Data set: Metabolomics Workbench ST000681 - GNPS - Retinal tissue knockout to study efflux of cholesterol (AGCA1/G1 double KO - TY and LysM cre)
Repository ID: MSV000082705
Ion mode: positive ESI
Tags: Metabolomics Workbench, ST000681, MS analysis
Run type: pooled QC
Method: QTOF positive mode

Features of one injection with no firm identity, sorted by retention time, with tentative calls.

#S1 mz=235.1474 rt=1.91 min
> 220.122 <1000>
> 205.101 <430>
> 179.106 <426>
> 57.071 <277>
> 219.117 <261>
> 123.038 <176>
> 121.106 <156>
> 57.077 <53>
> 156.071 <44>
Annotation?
Ion formula probably C18H19+. Estimated probability 0.70.
Peaks: 205.101 C16H13+ (loss of C2H6); 219.117 C17H15+ (loss of CH4)

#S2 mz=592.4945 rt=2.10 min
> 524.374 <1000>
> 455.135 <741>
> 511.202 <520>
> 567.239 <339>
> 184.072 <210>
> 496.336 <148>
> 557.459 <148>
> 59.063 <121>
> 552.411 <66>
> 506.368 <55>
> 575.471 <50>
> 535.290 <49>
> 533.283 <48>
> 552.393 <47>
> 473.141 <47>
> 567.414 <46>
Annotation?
Ion formula probably C36H66NO5+. The call may need more than this one scan. Some main peaks are unassigned, so the spectrum may be mixed.

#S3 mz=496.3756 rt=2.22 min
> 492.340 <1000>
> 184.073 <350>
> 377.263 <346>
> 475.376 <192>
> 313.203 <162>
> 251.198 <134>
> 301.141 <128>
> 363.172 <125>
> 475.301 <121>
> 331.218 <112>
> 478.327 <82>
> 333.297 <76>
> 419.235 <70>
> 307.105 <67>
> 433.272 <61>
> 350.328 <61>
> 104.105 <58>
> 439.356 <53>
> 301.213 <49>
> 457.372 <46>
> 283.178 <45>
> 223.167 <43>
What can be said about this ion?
Ion formula probably C25H55NO6P+. Some main peaks are unassigned, so the spectrum may be mixed.

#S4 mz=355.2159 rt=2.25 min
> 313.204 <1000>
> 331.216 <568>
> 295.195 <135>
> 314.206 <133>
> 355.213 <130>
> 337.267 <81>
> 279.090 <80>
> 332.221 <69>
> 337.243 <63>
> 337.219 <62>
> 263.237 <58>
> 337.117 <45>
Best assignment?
Mass differences fit C2H2O to 313.204, C2H4O2 to 295.195.

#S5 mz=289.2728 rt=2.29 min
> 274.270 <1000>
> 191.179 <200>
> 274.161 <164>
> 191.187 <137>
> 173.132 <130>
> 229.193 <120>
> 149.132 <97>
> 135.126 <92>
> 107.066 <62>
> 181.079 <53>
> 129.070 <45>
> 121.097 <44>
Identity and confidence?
No annotation.

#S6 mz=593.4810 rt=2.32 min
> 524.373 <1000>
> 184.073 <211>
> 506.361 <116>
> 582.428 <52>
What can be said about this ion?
Ion formula probably C36H65O6+. This ion alone may not settle the call. Some main peaks are unassigned, so the spectrum may be mixed.

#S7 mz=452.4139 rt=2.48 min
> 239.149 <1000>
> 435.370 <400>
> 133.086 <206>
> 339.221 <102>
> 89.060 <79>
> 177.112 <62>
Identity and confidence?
Formula candidates: C28H54NO3+, score 0.44. Small ions: 89.060 C4H9O2+.

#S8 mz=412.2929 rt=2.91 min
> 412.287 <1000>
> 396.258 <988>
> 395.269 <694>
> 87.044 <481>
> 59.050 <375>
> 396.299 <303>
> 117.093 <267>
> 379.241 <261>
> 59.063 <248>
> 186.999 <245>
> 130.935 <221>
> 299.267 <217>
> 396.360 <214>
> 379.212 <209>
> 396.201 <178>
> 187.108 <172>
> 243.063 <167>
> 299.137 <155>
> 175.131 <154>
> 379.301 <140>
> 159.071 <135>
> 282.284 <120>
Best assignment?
Small ions: 87.044 C4H7O2+, 59.050 C3H7O+.

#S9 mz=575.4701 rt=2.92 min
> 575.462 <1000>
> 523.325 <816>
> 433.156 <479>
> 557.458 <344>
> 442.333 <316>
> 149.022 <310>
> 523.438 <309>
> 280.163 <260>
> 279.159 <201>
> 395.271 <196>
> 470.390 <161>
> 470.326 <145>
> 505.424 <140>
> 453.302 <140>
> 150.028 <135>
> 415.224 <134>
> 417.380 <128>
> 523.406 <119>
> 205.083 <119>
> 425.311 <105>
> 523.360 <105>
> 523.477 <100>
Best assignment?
Ion formula probably C36H63O5+. The call may need more than this one scan. Some main peaks are unassigned, so the spectrum may be mixed.

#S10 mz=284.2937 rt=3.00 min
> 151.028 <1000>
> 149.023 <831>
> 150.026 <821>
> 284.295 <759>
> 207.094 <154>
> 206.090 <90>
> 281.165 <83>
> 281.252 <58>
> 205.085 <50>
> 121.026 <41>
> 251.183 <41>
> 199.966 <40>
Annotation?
Ion formula probably C18H38NO+. Some main peaks are unassigned, so the spectrum may be mixed.

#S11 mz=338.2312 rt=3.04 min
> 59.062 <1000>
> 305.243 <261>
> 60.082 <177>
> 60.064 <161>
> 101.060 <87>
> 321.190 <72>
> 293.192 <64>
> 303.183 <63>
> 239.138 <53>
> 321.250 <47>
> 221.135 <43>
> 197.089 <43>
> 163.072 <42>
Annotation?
Ion formula probably C19H32NO4+. A better scan would help confirm this. Some main peaks are unassigned, so the spectrum may be mixed.

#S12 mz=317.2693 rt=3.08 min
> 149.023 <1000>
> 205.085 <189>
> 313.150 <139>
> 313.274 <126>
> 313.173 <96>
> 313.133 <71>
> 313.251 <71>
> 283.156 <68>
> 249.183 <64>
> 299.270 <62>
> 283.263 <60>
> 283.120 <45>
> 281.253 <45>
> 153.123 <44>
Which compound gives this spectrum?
Ion formula probably C18H37O4+.

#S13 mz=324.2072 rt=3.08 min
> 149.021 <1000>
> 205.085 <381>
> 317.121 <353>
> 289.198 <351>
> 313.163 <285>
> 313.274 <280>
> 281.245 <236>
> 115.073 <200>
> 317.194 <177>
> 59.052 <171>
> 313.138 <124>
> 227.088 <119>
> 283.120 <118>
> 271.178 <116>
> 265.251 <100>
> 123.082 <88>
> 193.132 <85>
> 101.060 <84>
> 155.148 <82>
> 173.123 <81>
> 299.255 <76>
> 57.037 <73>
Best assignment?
Small ions: 101.060 C5H9O2+.

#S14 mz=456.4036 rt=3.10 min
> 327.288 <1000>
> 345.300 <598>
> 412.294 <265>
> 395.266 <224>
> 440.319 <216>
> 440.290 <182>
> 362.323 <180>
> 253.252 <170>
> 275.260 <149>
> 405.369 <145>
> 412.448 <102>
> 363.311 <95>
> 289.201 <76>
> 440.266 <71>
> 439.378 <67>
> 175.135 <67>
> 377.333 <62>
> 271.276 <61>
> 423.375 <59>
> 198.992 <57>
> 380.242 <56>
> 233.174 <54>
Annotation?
Formula candidates: C27H54NO4+, score 0.38.

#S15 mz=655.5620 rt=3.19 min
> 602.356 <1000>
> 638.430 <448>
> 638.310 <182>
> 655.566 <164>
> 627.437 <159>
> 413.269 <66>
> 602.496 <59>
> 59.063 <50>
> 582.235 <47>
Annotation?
Ion formula probably C38H75N2O6+. This ion alone may not settle the call. Some main peaks are unassigned, so the spectrum may be mixed.

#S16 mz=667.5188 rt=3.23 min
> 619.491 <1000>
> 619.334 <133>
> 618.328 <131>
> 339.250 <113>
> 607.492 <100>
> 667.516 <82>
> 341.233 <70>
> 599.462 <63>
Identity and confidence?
Formula candidates: C39H71O8+, score 0.38.

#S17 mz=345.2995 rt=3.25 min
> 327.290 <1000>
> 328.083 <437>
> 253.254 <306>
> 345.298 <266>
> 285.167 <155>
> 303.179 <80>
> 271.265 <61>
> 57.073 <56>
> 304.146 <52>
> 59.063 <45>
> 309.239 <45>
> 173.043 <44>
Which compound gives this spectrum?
Tentatively the lipid MG 17:0 (C20H40O4, [M+H]+). A better scan would help confirm this. Estimated probability 0.58.
Peaks: 271.265 C17H35O2+ (loss of C3H6O2); 327.290 C20H39O3+ (loss of H2O); 345.298 C20H41O4+ (precursor)

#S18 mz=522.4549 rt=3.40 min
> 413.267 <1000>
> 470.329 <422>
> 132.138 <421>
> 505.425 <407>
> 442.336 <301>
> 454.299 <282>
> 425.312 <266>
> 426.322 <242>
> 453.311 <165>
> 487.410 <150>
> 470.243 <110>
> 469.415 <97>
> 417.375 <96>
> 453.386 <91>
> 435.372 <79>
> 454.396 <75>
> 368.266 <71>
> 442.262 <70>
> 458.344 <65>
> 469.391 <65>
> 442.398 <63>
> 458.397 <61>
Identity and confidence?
Mass differences fit NH3 to 505.425. Small ions: 132.138 C7H18NO+.

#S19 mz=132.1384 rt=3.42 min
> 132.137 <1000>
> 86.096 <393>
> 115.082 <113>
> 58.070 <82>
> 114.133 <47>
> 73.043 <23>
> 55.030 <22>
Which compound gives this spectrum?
Formula candidates: C7H18NO+, score 0.10. Mass differences fit C2H6O to 86.096. Small ions: 86.096 C5H12N+. Possible markers: 86.096 (leucine or isoleucine immonium).

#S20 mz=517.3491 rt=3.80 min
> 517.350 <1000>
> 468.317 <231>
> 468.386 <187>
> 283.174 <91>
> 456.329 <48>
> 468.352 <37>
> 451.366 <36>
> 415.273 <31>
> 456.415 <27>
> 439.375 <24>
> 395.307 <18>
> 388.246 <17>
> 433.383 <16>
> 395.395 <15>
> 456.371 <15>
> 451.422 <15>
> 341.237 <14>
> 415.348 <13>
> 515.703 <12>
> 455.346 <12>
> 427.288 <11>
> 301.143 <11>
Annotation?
Ion formula probably C29H50NaO6+. This ion alone may not settle the call.

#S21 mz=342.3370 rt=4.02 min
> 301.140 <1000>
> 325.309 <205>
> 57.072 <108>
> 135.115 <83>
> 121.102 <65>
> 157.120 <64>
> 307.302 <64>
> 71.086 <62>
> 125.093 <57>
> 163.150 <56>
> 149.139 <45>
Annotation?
Mass differences fit NH3 to 325.309. Small ions: 121.102 C9H13+, 71.086 C5H11+.

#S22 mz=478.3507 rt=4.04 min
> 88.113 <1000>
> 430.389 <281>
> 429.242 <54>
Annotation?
Ion formula probably C26H49NNaO5+. This ion alone may not settle the call. Estimated probability 0.85.
Peaks: 88.113 C5H14N+
